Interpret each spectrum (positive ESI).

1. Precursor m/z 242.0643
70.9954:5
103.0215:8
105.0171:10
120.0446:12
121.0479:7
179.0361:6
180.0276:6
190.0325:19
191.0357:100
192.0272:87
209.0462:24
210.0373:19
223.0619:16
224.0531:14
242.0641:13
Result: Mass differences fit H2O to 224.0531, CH4O to 210.0373. Formula: undetermined. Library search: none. Retention time: 4.1 min.

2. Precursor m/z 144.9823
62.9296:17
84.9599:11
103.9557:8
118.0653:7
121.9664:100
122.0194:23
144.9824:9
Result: Likely inorganic or metal-containing ion. Retention time: 4.2 min.

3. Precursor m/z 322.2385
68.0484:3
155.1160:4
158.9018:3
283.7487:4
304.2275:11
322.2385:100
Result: The ion is C19H32NO3+. Retention time: 4.2 min.

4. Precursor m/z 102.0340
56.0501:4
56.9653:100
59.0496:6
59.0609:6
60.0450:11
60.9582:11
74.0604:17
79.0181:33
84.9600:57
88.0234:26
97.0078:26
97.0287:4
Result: Tentative composition C7H4N+. Another ion of the same compound would help confirm this. Much of the strong signal is not assigned to this ion. Retention time: 4.2 min.

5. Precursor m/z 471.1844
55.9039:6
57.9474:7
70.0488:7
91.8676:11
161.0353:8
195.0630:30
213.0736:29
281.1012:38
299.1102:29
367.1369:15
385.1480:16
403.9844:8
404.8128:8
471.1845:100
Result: [M+Na]+ of C20H32O11, probably CC(O)CC(=O)OC(C)CC(=O)OC(C)CC(=O)OC(C)CC(=O)OC(C)CC(=O)O. Likely class: Carboxylic acids and derivatives. Retention time: 4.2 min.
Possible structures for C20H32O11 [M+Na]+ (probability): CC(O)CC(=O)OC(C)CC(=O)OC(C)CC(=O)OC(C)CC(=O)OC(C)CC(=O)O (0.76); not listed (0.24)
Peak formulas, by exact mass: 195.0630 C8H12NaO4+; 213.0736 C8H14NaO5+; 281.1012 C14H17O6+ loss of C6H15NaO5; 299.1102 C12H20NaO7+ loss of C8H12O4; 367.1369 C16H24NaO8+ loss of C4H8O3; 385.1480 C16H26NaO9+ loss of C4H6O2; 471.1845 C20H32NaO11+ precursor

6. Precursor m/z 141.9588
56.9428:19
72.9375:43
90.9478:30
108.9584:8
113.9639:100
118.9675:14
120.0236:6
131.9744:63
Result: Likely inorganic or metal-containing ion. Retention time: 4.5 min.

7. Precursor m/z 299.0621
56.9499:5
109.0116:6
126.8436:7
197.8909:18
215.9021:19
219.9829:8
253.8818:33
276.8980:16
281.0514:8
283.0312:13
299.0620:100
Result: Likely inorganic or metal-containing ion. Retention time: 4.6 min.

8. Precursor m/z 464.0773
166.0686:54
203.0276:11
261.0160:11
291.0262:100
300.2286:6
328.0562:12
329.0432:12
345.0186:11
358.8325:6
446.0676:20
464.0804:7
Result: Ion C20H22N3O4S3+, likely [M+H]+ of C20H21N3O4S3; structure open. Retention time: 4.6 min.
Possible structures for C20H21N3O4S3 [M+H]+ (probability): CC(C1=NC(C)(C(=O)O)CS1)C(O)C1CSC(c2csc(-c3ccccc3O)n2)=N1 (in silico) (0.15); not listed (0.85)
Peak formulas, by exact mass: 166.0686 C9H12NS+; 203.0276 C10H7N2OS+; 261.0160 C12H9N2OS2+; 291.0262 C13H11N2O2S2+ loss of C7H11NO2S; 328.0562 C13H16N2O4S2+•; 329.0432 C16H13N2O2S2+ loss of C4H9NO2S; 345.0186 C16H13N2OS3+ loss of C4H9NO3; 446.0676 C20H20N3O3S3+ loss of H2O; 464.0804 C20H22N3O4S3+ precursor

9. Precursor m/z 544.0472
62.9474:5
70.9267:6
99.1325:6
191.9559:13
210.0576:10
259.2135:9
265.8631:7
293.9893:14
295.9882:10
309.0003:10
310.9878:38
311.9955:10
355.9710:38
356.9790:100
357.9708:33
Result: Likely inorganic or metal-containing ion. Retention time: 4.7 min.

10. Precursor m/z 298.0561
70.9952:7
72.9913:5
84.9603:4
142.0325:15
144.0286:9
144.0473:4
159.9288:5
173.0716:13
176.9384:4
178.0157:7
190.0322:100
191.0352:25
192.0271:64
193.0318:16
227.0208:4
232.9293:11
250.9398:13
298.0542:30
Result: Tentative formulas, best first: C13H16NO3S2+, score 0.08. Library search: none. Retention time: 4.7 min.

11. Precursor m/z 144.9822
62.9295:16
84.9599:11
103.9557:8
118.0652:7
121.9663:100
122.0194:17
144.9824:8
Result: Likely inorganic or metal-containing ion. Retention time: 4.7 min.

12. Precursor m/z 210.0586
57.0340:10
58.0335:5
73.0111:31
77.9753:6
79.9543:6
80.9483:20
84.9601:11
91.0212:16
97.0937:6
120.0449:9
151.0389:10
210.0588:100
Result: Ion C10H12NO2S+, likely [M+H]+ of C10H11NO2S; structure open. The call may need more than this one scan. Retention time: 4.8 min.
Possible structures for C10H11NO2S [M+H]+ (probability): Aerugine, OCC1CSC(c2ccccc2O)=N1 (0.32); not listed (0.68)
Peak formulas, by exact mass: 57.0340 C3H5O+ loss of C7H7NOS; 73.0111 C3H5S+ loss of C7H7NO2; 91.0212 C3H7OS+ loss of C7H5NO; 120.0449 C7H6NO+ loss of C3H6OS; 210.0588 C10H12NO2S+ precursor

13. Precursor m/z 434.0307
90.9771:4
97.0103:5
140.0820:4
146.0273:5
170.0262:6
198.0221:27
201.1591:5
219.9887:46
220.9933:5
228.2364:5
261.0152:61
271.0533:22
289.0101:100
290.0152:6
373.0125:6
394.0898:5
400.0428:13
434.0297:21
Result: Ion C18H16N3O4S3+, likely [M+H]+ of C18H15N3O4S3; structure open. Retention time: 5.0 min.
Possible structures for C18H15N3O4S3 [M+H]+ (probability): O=C(O)C1CSC(CC(=O)C2CSC(c3csc(-c4ccccc4O)n3)=N2)=N1 (in silico) (0.16); not listed (0.84)
Peak formulas, by exact mass: 97.0103 C5H5S+; 140.0820 C6H10N3O+; 146.0273 C5H8NO2S+; 198.0221 C8H8NO3S+; 219.9887 C10H6NOS2+; 261.0152 C12H9N2OS2+ loss of C6H7NO3S; 271.0533 C14H11N2O2S+ loss of C4H5NO2S2; 289.0101 C13H9N2O2S2+ loss of C5H7NO2S; 373.0125 C17H13N2O2S3+ loss of CH3NO2; 400.0428 C18H14N3O4S2+ loss of H2S; 434.0297 C18H16N3O4S3+ precursor

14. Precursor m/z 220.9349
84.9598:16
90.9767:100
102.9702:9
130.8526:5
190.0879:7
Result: Likely inorganic or metal-containing ion. Retention time: 5.0 min.

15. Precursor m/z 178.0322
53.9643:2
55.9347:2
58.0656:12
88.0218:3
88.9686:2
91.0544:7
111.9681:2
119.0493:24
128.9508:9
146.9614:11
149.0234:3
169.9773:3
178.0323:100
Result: The ion is C9H8NOS+. May be an in-source fragment. Retention time: 5.1 min.

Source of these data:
Mass spectrometer: Q Exactive
Treatment: iron added
Run type: standard
Title: Cheese culture extracts 20190516
MassIVE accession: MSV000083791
